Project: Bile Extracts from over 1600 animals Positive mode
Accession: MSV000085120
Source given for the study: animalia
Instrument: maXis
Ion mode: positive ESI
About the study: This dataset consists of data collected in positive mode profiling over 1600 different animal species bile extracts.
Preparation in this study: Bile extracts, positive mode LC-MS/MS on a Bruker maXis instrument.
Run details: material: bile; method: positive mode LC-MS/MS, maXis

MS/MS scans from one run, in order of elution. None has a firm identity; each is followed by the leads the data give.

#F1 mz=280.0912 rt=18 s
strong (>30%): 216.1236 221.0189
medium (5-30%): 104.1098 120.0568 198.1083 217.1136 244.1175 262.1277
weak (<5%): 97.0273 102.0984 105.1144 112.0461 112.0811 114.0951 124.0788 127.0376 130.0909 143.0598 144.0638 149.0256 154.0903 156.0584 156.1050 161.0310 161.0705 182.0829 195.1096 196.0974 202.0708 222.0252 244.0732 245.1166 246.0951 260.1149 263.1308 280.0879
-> Likely Glycero-3-phosphocholine, C[N+](C)(C)CCOP(=O)([O-])OCC(O)CO (C8H20NO6P, [M+Na]+). Class: Glycerophospholipids. Estimated probability 0.88.
Possible structures for C8H20NO6P [M+Na]+ (probability): Glycero-3-phosphocholine, C[N+](C)(C)CCOP(=O)([O-])OCC(O)CO: 0.88; none of these: 0.12
Assigned peaks: 221.0189 C5H11NaO6P+ from *CCOP(=O)([O-])OCC(O)CO; 198.1083 C8H17NNaO3+ (loss of H3O3P)

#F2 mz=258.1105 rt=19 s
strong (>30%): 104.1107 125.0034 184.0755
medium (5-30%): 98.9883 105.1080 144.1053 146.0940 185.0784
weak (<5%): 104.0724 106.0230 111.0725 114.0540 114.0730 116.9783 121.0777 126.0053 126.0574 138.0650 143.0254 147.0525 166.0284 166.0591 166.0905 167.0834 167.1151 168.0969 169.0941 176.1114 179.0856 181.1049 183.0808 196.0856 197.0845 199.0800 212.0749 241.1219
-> Composition C8H21NO6P+; not identified further. A better scan would help confirm this. Some main peaks are unassigned, so the spectrum may be mixed.

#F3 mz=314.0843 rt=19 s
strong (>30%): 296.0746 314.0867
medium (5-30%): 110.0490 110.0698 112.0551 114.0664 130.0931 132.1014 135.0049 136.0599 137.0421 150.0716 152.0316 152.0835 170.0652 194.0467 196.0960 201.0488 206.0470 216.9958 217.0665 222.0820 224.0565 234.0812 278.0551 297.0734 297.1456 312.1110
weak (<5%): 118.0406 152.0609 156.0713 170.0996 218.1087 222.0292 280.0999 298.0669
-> Best ion formula, uncertain: C11H17NNaO8+. A better scan would help confirm this. Estimated probability 0.69.
Assigned peaks: 314.0867 C11H17NNaO8+ precursor; 296.0746 C11H15NNaO7+ (loss of H2O); 224.0565 C10H10NO5+ (loss of CH7NaO3); 217.0665 C7H14NaO6+ (loss of C4H3NO2); 170.0652 C4H12NO6+ (loss of C7H5NaO2); 152.0316 C5H7NNaO3+ (loss of C6H10O5); 136.0599 C4H10NO4+ (loss of C7H7NaO4); 135.0049 C5H4NaO3+ (loss of C6H13NO5); 132.1014 C6H14NO2+ (loss of C5H3NaO6)

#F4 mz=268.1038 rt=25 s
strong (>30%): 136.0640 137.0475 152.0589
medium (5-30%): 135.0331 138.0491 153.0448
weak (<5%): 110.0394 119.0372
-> C10H14N5O4+; most likely C10H13N5O4 as [M+H]+. No structure assigned. A better scan would help confirm this. Estimated probability 0.92.
Possible structures for C10H13N5O4 [M+H]+ (probability): Adenosine, Nc1ncnc2c1ncn2C1OC(CO)C(O)C1O: 0.19; NCC1OC(n2cnc3c(=O)[nH]cnc32)C(O)C1O: 0.05; Nc1nncc2c1ncn2C1OC(CO)C(O)C1O: 0.03; NC1(n2cnc3c(=O)[nH]cnc32)OC(CO)CC1O: 0.03; none of these: 0.70

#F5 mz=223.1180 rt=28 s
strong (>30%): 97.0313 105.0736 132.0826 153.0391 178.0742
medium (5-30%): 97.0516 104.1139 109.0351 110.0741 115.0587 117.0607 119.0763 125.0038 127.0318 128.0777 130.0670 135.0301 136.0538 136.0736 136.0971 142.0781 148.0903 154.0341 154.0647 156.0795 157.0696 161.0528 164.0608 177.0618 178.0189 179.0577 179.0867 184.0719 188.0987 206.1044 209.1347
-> Best ion formula, uncertain: C10H15N4O2+. This ion alone may not settle the call. Some main peaks are unassigned, so the spectrum may be mixed.

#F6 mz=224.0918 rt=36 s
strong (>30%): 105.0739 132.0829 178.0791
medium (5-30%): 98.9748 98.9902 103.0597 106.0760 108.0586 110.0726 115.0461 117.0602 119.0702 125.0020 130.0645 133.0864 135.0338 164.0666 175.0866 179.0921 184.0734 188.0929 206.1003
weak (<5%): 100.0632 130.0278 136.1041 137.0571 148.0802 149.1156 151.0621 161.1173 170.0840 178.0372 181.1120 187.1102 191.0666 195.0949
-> Composition C11H14NO4+; not identified further. A better scan would help confirm this. Some main peaks are unassigned, so the spectrum may be mixed.

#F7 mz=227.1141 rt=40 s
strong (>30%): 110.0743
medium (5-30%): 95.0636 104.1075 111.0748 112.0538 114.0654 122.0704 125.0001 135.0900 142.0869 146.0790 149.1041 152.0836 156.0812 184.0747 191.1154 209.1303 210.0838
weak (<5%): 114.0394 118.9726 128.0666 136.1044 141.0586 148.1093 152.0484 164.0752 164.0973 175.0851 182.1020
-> C9H15N4O3+; most likely C9H14N4O3 as [M+H]+. No structure assigned. Some main peaks are unassigned, so the spectrum may be mixed.

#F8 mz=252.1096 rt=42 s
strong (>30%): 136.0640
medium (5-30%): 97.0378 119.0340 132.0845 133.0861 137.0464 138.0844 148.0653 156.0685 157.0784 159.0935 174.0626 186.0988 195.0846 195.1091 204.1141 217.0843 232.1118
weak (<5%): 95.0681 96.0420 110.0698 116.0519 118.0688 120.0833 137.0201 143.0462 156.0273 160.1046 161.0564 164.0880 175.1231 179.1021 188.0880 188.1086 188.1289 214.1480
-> C10H14N5O3+; most likely C10H13N5O3 as [M+H]+. No structure assigned. Estimated probability 0.84.
Possible structures for C10H13N5O3 [M+H]+ (probability): cordycepin, Nc1ncnc2c1ncn2C1OC(CO)CC1O: 0.11; none of these: 0.89
Assigned peaks: 186.0988 C6H12N5O2+ (loss of C4H2O); 137.0464 C5H5N4O+ (loss of C5H9NO2); 119.0340 C5H3N4+ (loss of C5H11NO3); 110.0698 C5H8N3+ (loss of C5H6N2O3)
